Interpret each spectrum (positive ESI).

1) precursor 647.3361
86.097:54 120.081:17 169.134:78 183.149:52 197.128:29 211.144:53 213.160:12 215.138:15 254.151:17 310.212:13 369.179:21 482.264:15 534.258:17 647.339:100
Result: Ion C31H47N6O9+, likely [M+H]+ of C31H46N6O9; structure open. Elutes at 5.1 min.
Peak assignments: 647.339 C31H47N6O9+ (precursor); 534.258 C25H36N5O8+; 310.212 C16H28N3O3+; 215.138 C10H19N2O3+; 213.160 C11H21N2O2+; 211.144 C11H19N2O2+; 197.128 C10H17N2O2+; 183.149 C10H19N2O+; 169.134 C9H17N2O+; 120.081 C8H10N+; 86.097 C5H12N+

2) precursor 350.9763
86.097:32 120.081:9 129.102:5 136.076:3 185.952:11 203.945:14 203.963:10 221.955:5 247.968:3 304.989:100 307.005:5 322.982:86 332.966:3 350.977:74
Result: Neutral losses: CO to 322.982. Small ions: 120.081 C8H10N+, 86.097 C5H12N+. Possible markers: 86.097 (leucine or isoleucine immonium). Elutes at 5.1 min.

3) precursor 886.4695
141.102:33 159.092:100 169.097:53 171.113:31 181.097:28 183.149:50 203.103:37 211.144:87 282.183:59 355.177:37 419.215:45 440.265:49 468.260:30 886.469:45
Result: Ion C42H64N9O12+, likely [M+H]+ of C42H63N9O12; structure open. Elutes at 5.1 min.
Peak assignments: 886.469 C42H64N9O12+ (precursor); 282.183 C14H24N3O3+; 211.144 C11H19N2O2+; 203.103 C8H15N2O4+; 183.149 C10H19N2O+; 181.097 C9H13N2O2+; 171.113 C8H15N2O2+; 169.097 C8H13N2O2+; 159.092 C10H11N2+; 141.102 C7H13N2O+

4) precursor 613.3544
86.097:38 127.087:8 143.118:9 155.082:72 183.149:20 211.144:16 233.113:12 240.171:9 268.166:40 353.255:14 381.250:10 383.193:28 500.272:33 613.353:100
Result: Ion C28H49N6O9+, likely [M+H]+ of C28H48N6O9; structure open. Elutes at 5.1 min.
Peak assignments: 613.353 C28H49N6O9+ (precursor); 500.272 C22H38N5O8+; 383.193 C17H27N4O6+; 268.166 C13H22N3O3+; 240.171 C12H22N3O2+; 233.113 C9H17N2O5+; 211.144 C11H19N2O2+; 183.149 C10H19N2O+; 155.082 C7H11N2O2+; 143.118 C7H15N2O+; 127.087 C6H11N2O+; 86.097 C5H12N+

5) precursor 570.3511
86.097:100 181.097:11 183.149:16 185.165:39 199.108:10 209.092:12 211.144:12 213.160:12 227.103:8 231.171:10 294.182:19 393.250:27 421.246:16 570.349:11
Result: Small ions: 86.097 C5H12N+. Possible markers: 86.097 (leucine or isoleucine immonium). Elutes at 5.1 min.

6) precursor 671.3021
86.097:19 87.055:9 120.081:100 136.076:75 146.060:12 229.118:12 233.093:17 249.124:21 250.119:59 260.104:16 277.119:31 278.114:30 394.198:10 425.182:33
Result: Ion C32H43N6O10+, likely [M+H]+ of C32H42N6O10; structure open. Elutes at 5.1 min.
Peak assignments: 394.198 C19H28N3O6+; 278.114 C13H16N3O4+; 260.104 C13H14N3O3+; 250.119 C12H16N3O3+; 249.124 C13H17N2O3+; 233.093 C12H13N2O3+; 229.118 C10H17N2O4+; 146.060 C9H8NO+; 136.076 C8H10NO+; 120.081 C8H10N+; 87.055 C3H7N2O+; 86.097 C5H12N+
Structure candidates for C32H42N6O10 [M+H]+, most likely first: CC(C)C(NC(=O)C(CCC(=O)O)NC(=O)C(Cc1ccccc1)NC(=O)C(Cc1ccc(O)cc1)NC(=O)C(N)CC(N)=O)C(=O)O (in silico) (0.17); not listed (0.83)

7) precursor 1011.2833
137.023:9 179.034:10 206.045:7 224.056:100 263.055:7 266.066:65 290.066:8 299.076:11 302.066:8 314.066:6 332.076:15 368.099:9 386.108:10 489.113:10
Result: [M+NH4]+ of C42H47N3O25; best candidate, uncertain: diglucosyl-enterobactin, O=C(NC1COC(=O)C(NC(=O)c2cc(C3OC(CO)C(O)C(O)C3O)cc(O)c2O)COC(=O)C(NC(=O)c2cc(C3OC(CO)C(O)C(O)C3O)cc(O)c2O)COC1=O)c1cccc(O)c1O. Elutes at 5.1 min.
Peak assignments: 386.108 C16H20NO10+; 368.099 C16H18NO9+; 332.076 C16H14NO7+; 314.066 C16H12NO6+; 302.066 C15H12NO6+; 299.076 C13H15O8+; 290.066 C14H12NO6+; 266.066 C12H12NO6+; 224.056 C10H10NO5+; 206.045 C10H8NO4+; 179.034 C9H7O4+; 137.023 C7H5O3+
Structure candidates for C42H47N3O25 [M+NH4]+, most likely first: diglucosyl-enterobactin, O=C(NC1COC(=O)C(NC(=O)c2cc(C3OC(CO)C(O)C(O)C3O)cc(O)c2O)COC(=O)C(NC(=O)c2cc(C3OC(CO)C(O)C(O)C3O)cc(O)c2O)COC1=O)c1cccc(O)c1O (0.51); not listed (0.49)

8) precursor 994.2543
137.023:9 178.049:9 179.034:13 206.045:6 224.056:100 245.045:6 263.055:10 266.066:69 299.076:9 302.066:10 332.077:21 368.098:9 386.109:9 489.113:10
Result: Tentatively diglucosyl-enterobactin, O=C(NC1COC(=O)C(NC(=O)c2cc(C3OC(CO)C(O)C(O)C3O)cc(O)c2O)COC(=O)C(NC(=O)c2cc(C3OC(CO)C(O)C(O)C3O)cc(O)c2O)COC1=O)c1cccc(O)c1O or a related isomer (C42H47N3O25, [M+H]+). Elutes at 5.1 min.
Peak assignments: 386.109 C16H20NO10+; 368.098 C16H18NO9+; 332.077 C16H14NO7+; 302.066 C15H12NO6+; 299.076 C13H15O8+; 266.066 C12H12NO6+; 263.055 C13H11O6+; 245.045 C13H9O5+; 224.056 C10H10NO5+; 206.045 C10H8NO4+; 179.034 C9H7O4+; 178.049 C9H8NO3+; 137.023 C7H5O3+
Structure candidates for C42H47N3O25 [M+H]+, most likely first: diglucosyl-enterobactin, O=C(NC1COC(=O)C(NC(=O)c2cc(C3OC(CO)C(O)C(O)C3O)cc(O)c2O)COC(=O)C(NC(=O)c2cc(C3OC(CO)C(O)C(O)C3O)cc(O)c2O)COC1=O)c1cccc(O)c1O (0.21); not listed (0.79)

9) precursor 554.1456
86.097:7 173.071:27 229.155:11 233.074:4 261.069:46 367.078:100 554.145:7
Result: Small ions: 86.097 C5H12N+. Tentative formulas, best first: C23H28N3O11S+, score 0.10. Elutes at 5.1 min.

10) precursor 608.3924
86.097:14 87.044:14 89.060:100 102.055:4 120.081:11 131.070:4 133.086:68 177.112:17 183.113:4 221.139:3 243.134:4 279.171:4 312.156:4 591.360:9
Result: Small ions: 133.086 C6H13O3+, 120.081 C8H10N+, 89.060 C4H9O2+, 87.044 C4H7O2+, 86.097 C5H12N+. Possible markers: 133.086 (polyethylene glycol unit), 89.060 (polyethylene glycol unit). Tentative formulas, best first: C32H54N3O8+, score 0.10. Elutes at 5.1 min.

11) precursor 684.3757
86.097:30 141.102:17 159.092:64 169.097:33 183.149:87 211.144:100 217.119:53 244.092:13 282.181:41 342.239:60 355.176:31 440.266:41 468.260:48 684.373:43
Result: Small ions: 159.092 C10H11N2+, 141.102 C7H13N2O+, 86.097 C5H12N+. Possible markers: 159.092 (tryptophan immonium), 86.097 (leucine or isoleucine immonium). Elutes at 5.1 min.

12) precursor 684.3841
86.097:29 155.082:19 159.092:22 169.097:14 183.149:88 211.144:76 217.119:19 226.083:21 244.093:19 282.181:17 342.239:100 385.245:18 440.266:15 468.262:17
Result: Small ions: 159.092 C10H11N2+, 86.097 C5H12N+. Possible markers: 159.092 (tryptophan immonium), 86.097 (leucine or isoleucine immonium). Elutes at 5.2 min.

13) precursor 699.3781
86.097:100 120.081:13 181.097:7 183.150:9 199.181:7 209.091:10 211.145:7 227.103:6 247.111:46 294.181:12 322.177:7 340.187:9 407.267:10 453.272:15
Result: Small ions: 120.081 C8H10N+, 86.097 C5H12N+. Possible markers: 86.097 (leucine or isoleucine immonium). Elutes at 5.2 min.

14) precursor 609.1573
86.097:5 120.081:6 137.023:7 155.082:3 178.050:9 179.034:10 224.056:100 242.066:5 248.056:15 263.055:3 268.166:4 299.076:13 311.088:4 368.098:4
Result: Ion C26H29N2O15+, likely [M+H]+ of C26H28N2O15; structure open. Elutes at 5.2 min.
Peak assignments: 368.098 C16H18NO9+; 299.076 C13H15O8+; 248.056 C12H10NO5+; 242.066 C10H12NO6+; 224.056 C10H10NO5+; 179.034 C9H7O4+; 178.050 C9H8NO3+; 137.023 C7H5O3+; 120.081 C8H10N+; 86.097 C5H12N+
Structure candidates, most likely first: O=C(NC1COC(=O)C(NC(=O)c2cc(C3OC(CO)C(O)C(O)C3O)cc(O)c2O)COC1=O)c1cccc(O)c1O as [M+H]+ (in silico) (0.09); O=C(NC(COC(=O)C(CO)NC(=O)c1cc(C2OC(CO)C(O)C(O)C2O)cc(O)c1O)C(=O)O)c1cccc(O)c1O as [M+H-H2O]+ (0.08); O=C(NC(COC(=O)C(CO)NC(=O)c1cccc(O)c1O)C(=O)O)c1cc(C2OC(CO)C(O)C(O)C2O)cc(O)c1O as [M+H-H2O]+ (0.04); not listed (0.79)

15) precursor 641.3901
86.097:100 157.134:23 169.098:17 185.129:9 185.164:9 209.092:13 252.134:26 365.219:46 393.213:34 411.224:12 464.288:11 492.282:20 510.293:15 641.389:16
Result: Small ions: 169.098 C8H13N2O2+, 157.134 C8H17N2O+, 86.097 C5H12N+. Possible markers: 86.097 (leucine or isoleucine immonium). Elutes at 5.2 min.

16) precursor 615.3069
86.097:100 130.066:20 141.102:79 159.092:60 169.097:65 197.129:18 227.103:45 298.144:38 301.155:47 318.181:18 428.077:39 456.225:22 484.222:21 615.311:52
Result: Small ions: 159.092 C10H11N2+, 130.066 C9H8N+, 86.097 C5H12N+. Possible markers: 159.092 (tryptophan immonium), 130.066 (indole methylene), 86.097 (leucine or isoleucine immonium). Elutes at 5.2 min.

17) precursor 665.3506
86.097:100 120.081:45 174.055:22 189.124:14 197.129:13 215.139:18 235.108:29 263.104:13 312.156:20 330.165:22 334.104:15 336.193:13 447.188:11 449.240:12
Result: Small ions: 120.081 C8H10N+, 86.097 C5H12N+. Possible markers: 120.081 (phenylalanine immonium), 86.097 (leucine or isoleucine immonium). Tentative formulas, best first: C30H53N2O14+, score 0.48. Elutes at 5.2 min.

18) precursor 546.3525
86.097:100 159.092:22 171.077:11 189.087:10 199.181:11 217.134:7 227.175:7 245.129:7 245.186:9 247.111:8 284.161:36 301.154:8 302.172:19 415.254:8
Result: Small ions: 171.077 C7H11N2O3+, 159.092 C10H11N2+, 86.097 C5H12N+. Possible markers: 159.092 (tryptophan immonium), 86.097 (leucine or isoleucine immonium). Elutes at 5.2 min.

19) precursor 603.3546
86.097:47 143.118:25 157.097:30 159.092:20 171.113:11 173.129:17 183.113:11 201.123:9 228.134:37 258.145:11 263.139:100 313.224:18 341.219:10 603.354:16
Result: Small ions: 171.113 C8H15N2O2+, 159.092 C10H11N2+, 157.097 C7H13N2O2+, 143.118 C7H15N2O+, 86.097 C5H12N+. Possible markers: 159.092 (tryptophan immonium), 86.097 (leucine or isoleucine immonium). Elutes at 5.2 min.

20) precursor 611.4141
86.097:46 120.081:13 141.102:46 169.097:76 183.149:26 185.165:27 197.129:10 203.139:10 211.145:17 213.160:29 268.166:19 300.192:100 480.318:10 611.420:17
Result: Small ions: 141.102 C7H13N2O+, 120.081 C8H10N+, 86.097 C5H12N+. Possible markers: 86.097 (leucine or isoleucine immonium). Tentative formulas, best first: C30H55N6O7+, score 0.11. Elutes at 5.2 min.

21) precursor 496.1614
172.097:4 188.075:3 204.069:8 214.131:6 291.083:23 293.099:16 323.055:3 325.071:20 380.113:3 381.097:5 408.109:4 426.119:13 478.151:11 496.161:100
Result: Neutral losses: H2O to 478.151. Elutes at 5.3 min.

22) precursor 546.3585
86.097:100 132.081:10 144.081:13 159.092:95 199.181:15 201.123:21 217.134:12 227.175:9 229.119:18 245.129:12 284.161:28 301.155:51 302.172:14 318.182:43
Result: Small ions: 159.092 C10H11N2+, 144.081 C10H10N+, 132.081 C9H10N+, 86.097 C5H12N+. Possible markers: 159.092 (tryptophan immonium), 86.097 (leucine or isoleucine immonium). Elutes at 5.3 min.

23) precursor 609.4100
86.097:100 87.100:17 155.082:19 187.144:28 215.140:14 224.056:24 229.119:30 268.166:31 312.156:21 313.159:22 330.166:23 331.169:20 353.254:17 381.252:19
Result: Small ions: 155.082 C7H11N2O2+, 86.097 C5H12N+. Possible markers: 86.097 (leucine or isoleucine immonium). Elutes at 5.3 min.

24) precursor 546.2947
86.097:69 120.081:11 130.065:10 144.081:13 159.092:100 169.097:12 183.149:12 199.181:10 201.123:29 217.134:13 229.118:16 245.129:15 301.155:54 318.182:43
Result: Small ions: 159.092 C10H11N2+, 144.081 C10H10N+, 130.065 C9H8N+, 120.081 C8H10N+, 86.097 C5H12N+. Possible markers: 159.092 (tryptophan immonium), 86.097 (leucine or isoleucine immonium). Elutes at 5.3 min.

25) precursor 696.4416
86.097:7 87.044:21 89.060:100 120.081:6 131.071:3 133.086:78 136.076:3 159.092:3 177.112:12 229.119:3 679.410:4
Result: Likely HO-PEG15-OH, OCCOCCOCCOCCOCCOCCOCCOCCOCCOCCOCCOCCOCCOCCOCCO (C30H62O16, [M+NH4]+). Class: Organooxygen compounds. Elutes at 5.3 min.
Peak assignments: 679.410 C30H63O16+ loss of NH3; 177.112 C8H17O4+ (*CCOCCOCCOCCO); 133.086 C6H13O3+ (*CCOCCOCCO); 89.060 C4H9O2+ (*CCOCCO); 87.044 C4H7O2+
Structure candidates for C30H62O16 [M+NH4]+, most likely first: HO-PEG15-OH, OCCOCCOCCOCCOCCOCCOCCOCCOCCOCCOCCOCCOCCOCCOCCO (0.88); not listed (0.12)

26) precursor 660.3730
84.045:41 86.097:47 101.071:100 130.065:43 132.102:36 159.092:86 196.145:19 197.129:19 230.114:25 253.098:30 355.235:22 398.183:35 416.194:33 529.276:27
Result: Ion C32H50N7O8+, likely [M+H]+ of C32H49N7O8; structure open. Elutes at 5.3 min.
Peak assignments: 529.276 C26H37N6O6+; 416.194 C20H26N5O5+; 253.098 C15H13N2O2+; 230.114 C9H16N3O4+; 197.129 C10H17N2O2+; 196.145 C10H18N3O+; 159.092 C10H11N2+; 132.102 C6H14NO2+; 130.065 C9H8N+; 101.071 C4H9N2O+; 86.097 C5H12N+; 84.045 C4H6NO+

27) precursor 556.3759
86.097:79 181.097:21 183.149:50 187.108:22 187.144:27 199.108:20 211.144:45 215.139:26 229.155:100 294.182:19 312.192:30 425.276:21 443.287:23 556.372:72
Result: Small ions: 86.097 C5H12N+. Possible markers: 86.097 (leucine or isoleucine immonium). Tentative formulas, best first: C32H50N3O5+, score 0.16. Elutes at 5.3 min.

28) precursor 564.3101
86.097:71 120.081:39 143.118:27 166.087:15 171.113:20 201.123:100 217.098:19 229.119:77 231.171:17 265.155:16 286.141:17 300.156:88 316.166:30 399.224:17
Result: Tentative composition C28H48NNaO7P+. The call may need more than this one scan. Elutes at 5.3 min.
Peak assignments: 316.166 C13H28NNaO4P+; 217.098 C8H19NaO3P+; 166.087 C9H12NO2+; 120.081 C8H10N+; 86.097 C5H12N+

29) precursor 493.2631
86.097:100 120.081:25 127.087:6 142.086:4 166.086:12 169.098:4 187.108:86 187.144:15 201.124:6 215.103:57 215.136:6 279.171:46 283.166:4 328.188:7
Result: Small ions: 127.087 C6H11N2O+, 120.081 C8H10N+, 86.097 C5H12N+. Possible markers: 120.081 (phenylalanine immonium), 86.097 (leucine or isoleucine immonium). Elutes at 5.3 min.

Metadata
Species: Escherichia coli
Instrument: Q Exactive
Study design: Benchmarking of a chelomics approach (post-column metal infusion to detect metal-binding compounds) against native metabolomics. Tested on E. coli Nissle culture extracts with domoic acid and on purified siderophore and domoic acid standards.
Material: culture extract
Method: chelomics
Treatment: domoic acid
Strain: Nissle
Dataset: 01212021 Chelomics-versus-native-metabolomics benchmarking data
Tags: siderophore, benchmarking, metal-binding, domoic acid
